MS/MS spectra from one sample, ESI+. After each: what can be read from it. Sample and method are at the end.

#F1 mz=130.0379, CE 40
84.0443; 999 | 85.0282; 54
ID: Small ions: 85.0282 C4H5O2+, 84.0443 C4H6NO+. Often a marker: 84.0443 (glutamate or glutamine fragment); isomers are possible. The spectrum may be mixed. Elutes at 8.9 min.

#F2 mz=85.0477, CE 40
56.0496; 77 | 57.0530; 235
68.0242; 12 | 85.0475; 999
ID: The ion is C4H6NO+. What was isolated is the M+1 isotope of that ion. Elutes at 8.9 min.

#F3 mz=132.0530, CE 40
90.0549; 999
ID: The ion is C5H7N3Na+. This ion alone may not settle the call. Some main peaks are unassigned, so the spectrum may be mixed. The spectrum may be mixed. Elutes at 8.8 min.

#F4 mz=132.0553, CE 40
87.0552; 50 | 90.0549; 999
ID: No confident match or formula. The spectrum may be mixed. Elutes at 8.9 min.

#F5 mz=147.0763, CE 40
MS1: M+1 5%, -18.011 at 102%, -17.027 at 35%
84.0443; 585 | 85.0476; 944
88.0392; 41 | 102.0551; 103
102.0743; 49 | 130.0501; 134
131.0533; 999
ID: The ion is C5H11N2O3+. Some main peaks are unassigned, so the spectrum may be mixed. Elutes at 8.9 min.

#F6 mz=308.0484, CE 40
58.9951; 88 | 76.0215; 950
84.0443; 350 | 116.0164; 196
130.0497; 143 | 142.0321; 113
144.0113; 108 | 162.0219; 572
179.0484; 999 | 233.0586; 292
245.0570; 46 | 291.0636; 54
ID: Small ions: 130.0497 C5H8NO3+, 84.0443 C4H6NO+. Often a marker: 84.0443 (glutamate or glutamine fragment); isomers are possible. The spectrum may be mixed. Elutes at 8.9 min.

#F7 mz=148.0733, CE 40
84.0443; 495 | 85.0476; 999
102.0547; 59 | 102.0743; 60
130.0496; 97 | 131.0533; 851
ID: Small ions: 102.0547 C4H8NO2+, 84.0443 C4H6NO+. Often a marker: 84.0443 (glutamate or glutamine fragment); isomers are possible. The spectrum may be mixed. Elutes at 8.9 min.

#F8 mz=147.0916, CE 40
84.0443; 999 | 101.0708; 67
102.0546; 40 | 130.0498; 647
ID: No confident match or formula. The spectrum may be mixed. Elutes at 8.9 min.

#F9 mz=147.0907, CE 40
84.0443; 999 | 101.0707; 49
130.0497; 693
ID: Unknown. The spectrum may be mixed. Elutes at 8.9 min.

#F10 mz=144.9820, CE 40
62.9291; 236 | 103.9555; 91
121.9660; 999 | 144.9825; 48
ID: Reads as inorganic or metal-containing ion. Elutes at 8.9 min.

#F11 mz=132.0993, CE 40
87.0552; 42 | 90.0549; 999 "C3H8NO2+ loss of C3H6"
ID: Likely formula C6H13NO2 ([M+H]+, ion C6H14NO2+). The spectrum may be mixed. Elutes at 8.9 min.

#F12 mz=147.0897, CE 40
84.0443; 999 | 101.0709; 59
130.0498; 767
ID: No confident match or formula. The spectrum may be mixed. Elutes at 8.9 min.

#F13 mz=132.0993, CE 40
87.0552; 41 | 90.0549; 999 "C3H8NO2+ loss of C3H6"
ID: Likely formula C6H13NO2 ([M+H]+, ion C6H14NO2+). The spectrum may be mixed. Elutes at 8.8 min.

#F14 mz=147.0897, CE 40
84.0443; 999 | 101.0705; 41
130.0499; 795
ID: Not annotated. The spectrum may be mixed. Elutes at 8.9 min.

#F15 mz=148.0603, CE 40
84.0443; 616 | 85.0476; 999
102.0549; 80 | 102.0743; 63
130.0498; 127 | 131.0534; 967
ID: The ion is C5H10NO4+. Possibly formed in the source. Some main peaks are unassigned, so the spectrum may be mixed. The spectrum may be mixed. Elutes at 8.9 min.

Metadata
MS platform: Thermo Q Exactive HF-X Orbitrap
This injection: method: data-dependent MS/MS, positive mode; run type: pooled QC; chromatography: HILIC; SeQuant ZIC- pHILIC (150 x 2.1mm,5um); material: Brain
Dataset: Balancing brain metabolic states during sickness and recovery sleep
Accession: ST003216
